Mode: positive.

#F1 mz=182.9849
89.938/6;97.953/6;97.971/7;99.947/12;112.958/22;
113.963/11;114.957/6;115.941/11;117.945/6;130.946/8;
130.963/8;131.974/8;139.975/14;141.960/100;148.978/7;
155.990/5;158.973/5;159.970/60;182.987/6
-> Likely inorganic or metal-containing ion. Observed at 0.3 min.

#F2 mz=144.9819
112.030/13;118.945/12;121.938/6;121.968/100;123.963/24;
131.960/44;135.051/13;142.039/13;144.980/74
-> Likely inorganic or metal-containing ion. Observed at 0.3 min.

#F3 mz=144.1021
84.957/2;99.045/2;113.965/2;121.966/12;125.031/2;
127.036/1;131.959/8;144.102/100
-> Composition C7H14NO2+; not identified further. Observed at 0.3 min.

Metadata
Organism or sample type: Citrus sinensis
Instrument: maXis 4G
Extract: ethanol
Material: leaf
Strain: Valencia orange
Data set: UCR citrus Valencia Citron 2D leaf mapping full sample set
